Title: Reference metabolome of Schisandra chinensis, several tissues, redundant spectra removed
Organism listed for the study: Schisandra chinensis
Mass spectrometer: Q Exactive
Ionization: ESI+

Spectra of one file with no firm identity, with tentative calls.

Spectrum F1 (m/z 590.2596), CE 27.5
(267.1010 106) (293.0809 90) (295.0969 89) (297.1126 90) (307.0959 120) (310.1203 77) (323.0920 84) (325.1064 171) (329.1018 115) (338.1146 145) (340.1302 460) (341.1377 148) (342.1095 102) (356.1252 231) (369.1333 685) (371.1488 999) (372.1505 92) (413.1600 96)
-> Main product ions: 371.1488 C21H23O6+, 369.1333 C21H21O6+. Tentative composition C30H40NO11+. Confidence 0.60.

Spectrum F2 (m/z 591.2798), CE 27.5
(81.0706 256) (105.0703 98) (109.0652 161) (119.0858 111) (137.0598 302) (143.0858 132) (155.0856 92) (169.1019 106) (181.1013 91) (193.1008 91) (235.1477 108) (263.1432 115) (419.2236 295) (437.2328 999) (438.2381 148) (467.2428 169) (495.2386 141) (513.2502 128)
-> Fragment formulas: 467.2428 C28H35O6+, 437.2328 C27H33O5+, 137.0598 C8H9O2+, 81.0706 C6H9+. Tentative composition C31H43O11+. Confidence 0.82.

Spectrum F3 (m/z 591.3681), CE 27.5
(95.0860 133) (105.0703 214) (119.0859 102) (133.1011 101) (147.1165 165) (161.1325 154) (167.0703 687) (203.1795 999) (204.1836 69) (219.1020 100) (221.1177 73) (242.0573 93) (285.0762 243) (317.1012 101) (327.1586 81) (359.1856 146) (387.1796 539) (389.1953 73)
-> Small ions: 161.1325 C12H17+, 133.1011 C10H13+, 119.0859 C9H11+, 105.0703 C8H9+, 95.0860 C7H11+. No formula scored well. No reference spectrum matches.

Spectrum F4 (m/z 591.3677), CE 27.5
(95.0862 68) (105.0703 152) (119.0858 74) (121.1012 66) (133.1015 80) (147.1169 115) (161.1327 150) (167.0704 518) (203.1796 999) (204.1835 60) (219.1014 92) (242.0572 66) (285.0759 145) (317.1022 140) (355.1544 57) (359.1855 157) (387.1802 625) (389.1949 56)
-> Candidate ion formulas, none certain: C37H51O6+ 0.87. Under C37H51O6+: peaks explained: 387.1802 C22H27O6+, 203.1796 C15H23+, 167.0704 C9H11O3+. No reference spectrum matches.

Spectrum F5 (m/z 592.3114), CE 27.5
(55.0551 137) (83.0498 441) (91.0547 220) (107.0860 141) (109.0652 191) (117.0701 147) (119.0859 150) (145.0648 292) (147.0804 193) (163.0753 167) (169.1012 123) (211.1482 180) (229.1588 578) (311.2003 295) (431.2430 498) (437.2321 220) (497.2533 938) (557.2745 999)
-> Precursor loses H2O + NH3 to 557.2745. Fragment formulas: 557.2745 C31H41O9+, 497.2533 C29H37O7+, 431.2430 C25H35O6+, 311.2003 C21H27O2+, 229.1588 C16H21O+, 83.0498 C5H7O+. C31H46NO10+; most likely C31H42O10 as [M+NH4]+. No structure assigned. Confidence 0.73.

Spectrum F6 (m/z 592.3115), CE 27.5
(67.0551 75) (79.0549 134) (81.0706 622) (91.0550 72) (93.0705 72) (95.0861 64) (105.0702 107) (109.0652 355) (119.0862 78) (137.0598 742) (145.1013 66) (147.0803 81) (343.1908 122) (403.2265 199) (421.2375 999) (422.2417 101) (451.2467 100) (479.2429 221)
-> Small ions: 147.0803 C10H11O+, 119.0862 C9H11+, 109.0652 C7H9O+, 105.0702 C8H9+, 93.0705 C7H9+. No formula scored well. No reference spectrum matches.

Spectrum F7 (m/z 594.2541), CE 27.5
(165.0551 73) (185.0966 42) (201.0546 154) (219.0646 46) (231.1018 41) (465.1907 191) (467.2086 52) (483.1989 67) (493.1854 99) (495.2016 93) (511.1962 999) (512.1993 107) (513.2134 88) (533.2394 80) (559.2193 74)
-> Fragment formulas: 511.1962 C28H31O9+, 465.1907 C27H29O7+. Tentative composition C29H40NO12+. Confidence 0.69.

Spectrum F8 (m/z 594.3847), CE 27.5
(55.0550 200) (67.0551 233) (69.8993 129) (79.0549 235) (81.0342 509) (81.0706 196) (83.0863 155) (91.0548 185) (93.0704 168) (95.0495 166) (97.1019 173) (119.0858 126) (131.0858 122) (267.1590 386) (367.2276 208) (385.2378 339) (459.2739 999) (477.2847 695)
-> Small ions: 131.0858 C10H11+, 119.0858 C9H11+, 95.0495 C6H7O+, 93.0704 C7H9+, 91.0548 C7H7+. Commonly read as 91.0548 (benzyl or tropylium), though other structures fit. No formula scored well. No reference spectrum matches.

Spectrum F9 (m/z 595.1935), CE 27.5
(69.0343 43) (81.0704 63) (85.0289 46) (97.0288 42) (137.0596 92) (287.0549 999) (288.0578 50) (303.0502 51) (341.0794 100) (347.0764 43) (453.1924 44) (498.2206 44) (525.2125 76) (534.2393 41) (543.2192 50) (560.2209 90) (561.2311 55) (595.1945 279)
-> Small ions: 81.0704 C6H9+. Candidate ion formulas, none certain: C30H36KO10+ 0.11. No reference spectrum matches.

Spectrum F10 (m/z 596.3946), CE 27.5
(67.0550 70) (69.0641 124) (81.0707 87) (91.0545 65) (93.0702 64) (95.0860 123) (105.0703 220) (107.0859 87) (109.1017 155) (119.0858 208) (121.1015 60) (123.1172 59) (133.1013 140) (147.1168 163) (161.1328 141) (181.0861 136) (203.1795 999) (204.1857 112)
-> Tentative composition C36H54NO6+. Confidence 0.84.

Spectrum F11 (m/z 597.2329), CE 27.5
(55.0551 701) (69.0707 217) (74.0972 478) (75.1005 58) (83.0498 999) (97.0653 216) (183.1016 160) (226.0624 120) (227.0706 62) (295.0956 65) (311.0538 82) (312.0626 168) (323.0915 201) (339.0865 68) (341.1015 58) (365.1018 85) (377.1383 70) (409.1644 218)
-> Fragment formulas: 409.1644 C24H25O6+, 83.0498 C5H7O+, 69.0707 C5H9+, 55.0551 C4H7+. Tentative composition C32H37O11+. Confidence 0.84.

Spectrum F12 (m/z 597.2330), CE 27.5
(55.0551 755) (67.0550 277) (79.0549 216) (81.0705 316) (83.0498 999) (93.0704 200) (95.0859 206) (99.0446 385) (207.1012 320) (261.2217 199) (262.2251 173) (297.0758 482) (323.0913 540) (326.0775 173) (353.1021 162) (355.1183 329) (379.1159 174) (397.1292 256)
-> C32H37O11+; most likely C32H36O11 as [M+H]+. No structure assigned. Confidence 0.81.

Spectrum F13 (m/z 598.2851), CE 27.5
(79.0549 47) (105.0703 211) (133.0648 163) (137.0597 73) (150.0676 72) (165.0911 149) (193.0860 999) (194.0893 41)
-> Fragments: 193.0860 C11H13O3+, 105.0703 C8H9+. Tentative composition C29H44NO12+. Confidence 0.64.

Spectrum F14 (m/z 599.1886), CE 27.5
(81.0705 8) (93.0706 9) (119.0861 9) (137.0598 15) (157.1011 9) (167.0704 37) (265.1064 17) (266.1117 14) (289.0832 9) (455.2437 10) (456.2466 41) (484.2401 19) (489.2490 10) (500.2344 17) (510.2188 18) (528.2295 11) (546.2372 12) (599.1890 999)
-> Small ions: 157.1011 C12H13+, 119.0861 C9H11+, 93.0706 C7H9+, 81.0705 C6H9+. No formula scored well. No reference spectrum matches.

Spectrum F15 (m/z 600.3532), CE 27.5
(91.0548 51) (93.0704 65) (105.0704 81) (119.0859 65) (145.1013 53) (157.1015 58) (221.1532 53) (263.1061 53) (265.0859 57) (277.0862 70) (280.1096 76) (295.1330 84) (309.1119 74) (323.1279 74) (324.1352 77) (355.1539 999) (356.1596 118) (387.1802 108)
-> Small ions: 157.1015 C12H13+, 145.1013 C11H13+, 119.0859 C9H11+, 105.0704 C8H9+, 93.0704 C7H9+. No formula scored well. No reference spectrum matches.

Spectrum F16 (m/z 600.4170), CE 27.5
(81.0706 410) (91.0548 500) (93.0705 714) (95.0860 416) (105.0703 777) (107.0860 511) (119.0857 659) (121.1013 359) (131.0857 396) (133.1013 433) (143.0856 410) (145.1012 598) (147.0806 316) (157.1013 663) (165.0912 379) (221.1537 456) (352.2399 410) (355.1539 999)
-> Small ions: 157.1013 C12H13+, 145.1012 C11H13+, 119.0857 C9H11+, 105.0703 C8H9+, 93.0705 C7H9+. No formula scored well. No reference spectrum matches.

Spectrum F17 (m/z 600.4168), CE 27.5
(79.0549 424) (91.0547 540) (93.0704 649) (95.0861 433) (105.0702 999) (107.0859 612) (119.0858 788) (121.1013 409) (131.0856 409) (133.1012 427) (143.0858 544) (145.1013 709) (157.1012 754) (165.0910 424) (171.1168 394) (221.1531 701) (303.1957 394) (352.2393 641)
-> Small ions: 157.1012 C12H13+, 145.1013 C11H13+, 119.0858 C9H11+, 105.0702 C8H9+, 93.0704 C7H9+. No formula scored well. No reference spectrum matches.

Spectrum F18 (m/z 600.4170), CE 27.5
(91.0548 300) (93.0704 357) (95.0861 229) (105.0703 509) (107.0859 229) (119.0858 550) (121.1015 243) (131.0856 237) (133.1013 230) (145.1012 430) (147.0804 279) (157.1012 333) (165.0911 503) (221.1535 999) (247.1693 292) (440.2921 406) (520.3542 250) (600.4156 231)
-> Small ions: 157.1012 C12H13+, 145.1012 C11H13+, 119.0858 C9H11+, 105.0703 C8H9+, 93.0704 C7H9+. Candidate ion formulas, none certain: C36H59NO4P+ 0.14. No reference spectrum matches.

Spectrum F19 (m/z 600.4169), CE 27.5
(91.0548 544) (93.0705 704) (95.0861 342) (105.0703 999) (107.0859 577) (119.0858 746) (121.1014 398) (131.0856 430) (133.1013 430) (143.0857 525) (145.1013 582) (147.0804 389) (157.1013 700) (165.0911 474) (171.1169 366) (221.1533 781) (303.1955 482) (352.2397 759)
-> Small ions: 157.1013 C12H13+, 145.1013 C11H13+, 119.0858 C9H11+, 105.0703 C8H9+, 93.0705 C7H9+. No formula scored well. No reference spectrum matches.

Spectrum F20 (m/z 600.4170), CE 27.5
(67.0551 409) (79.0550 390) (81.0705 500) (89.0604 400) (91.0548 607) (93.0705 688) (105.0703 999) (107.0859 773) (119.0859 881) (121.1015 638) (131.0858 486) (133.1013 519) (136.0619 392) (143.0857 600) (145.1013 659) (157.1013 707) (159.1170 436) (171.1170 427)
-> Small ions: 157.1013 C12H13+, 119.0859 C9H11+, 107.0859 C8H11+, 105.0703 C8H9+, 93.0705 C7H9+. No formula scored well. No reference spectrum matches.

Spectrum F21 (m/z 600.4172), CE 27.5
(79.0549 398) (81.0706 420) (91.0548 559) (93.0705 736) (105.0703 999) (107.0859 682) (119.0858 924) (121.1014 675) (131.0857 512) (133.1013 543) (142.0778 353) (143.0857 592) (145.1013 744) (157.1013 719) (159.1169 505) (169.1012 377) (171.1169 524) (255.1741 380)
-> Small ions: 157.1013 C12H13+, 145.1013 C11H13+, 119.0858 C9H11+, 105.0703 C8H9+, 93.0705 C7H9+. Candidate ion formulas, none certain: C36H59NO4P+ 0.09. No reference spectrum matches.

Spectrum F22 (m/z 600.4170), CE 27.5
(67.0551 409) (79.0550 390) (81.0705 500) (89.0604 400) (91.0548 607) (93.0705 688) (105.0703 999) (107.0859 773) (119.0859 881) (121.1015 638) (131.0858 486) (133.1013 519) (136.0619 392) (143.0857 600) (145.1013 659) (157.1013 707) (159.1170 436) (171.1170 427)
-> Small ions: 157.1013 C12H13+, 119.0859 C9H11+, 107.0859 C8H11+, 105.0703 C8H9+, 93.0705 C7H9+. No formula scored well. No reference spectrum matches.

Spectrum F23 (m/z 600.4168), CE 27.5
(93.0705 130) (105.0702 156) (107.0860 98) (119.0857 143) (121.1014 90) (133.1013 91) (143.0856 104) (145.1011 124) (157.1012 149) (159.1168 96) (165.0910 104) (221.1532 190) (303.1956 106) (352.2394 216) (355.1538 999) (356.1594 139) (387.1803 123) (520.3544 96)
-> Small ions: 157.1012 C12H13+, 145.1011 C11H13+, 119.0857 C9H11+, 105.0702 C8H9+, 93.0705 C7H9+. No formula scored well. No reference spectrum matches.

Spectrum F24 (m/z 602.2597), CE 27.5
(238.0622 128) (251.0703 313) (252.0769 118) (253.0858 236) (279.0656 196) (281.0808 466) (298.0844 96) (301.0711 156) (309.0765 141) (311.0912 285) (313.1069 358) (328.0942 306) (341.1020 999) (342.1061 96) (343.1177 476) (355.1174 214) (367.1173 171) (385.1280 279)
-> Fragment formulas: 343.1177 C19H19O6+, 341.1020 C19H17O6+, 313.1069 C18H17O5+, 281.0808 C17H13O4+. [M+NH4]+ of C31H36O11; a weak lead is CC=C(C)C(=O)OC1c2cc3c(c(O)c2-c2c(cc(OC)c(OC)c2O)C(OC(=O)C(C)=CC)C(C)(O)C1C)OCO3 or something close to it. Confidence 0.50.
Chance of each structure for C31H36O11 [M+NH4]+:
- CC=C(C)C(=O)OC1c2cc3c(c(O)c2-c2c(cc(OC)c(OC)c2O)C(OC(=O)C(C)=CC)C(C)(O)C1C)OCO3: 10%
- something else: 90%

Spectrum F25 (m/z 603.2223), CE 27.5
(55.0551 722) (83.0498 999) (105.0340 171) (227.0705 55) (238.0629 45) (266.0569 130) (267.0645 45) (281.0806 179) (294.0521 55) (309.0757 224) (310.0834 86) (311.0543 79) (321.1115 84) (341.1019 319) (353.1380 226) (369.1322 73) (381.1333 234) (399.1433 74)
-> Fragments: 381.1333 C22H21O6+, 341.1019 C19H17O6+, 83.0498 C5H7O+, 55.0551 C4H7+. Tentative composition C34H35O10+. Confidence 0.51.
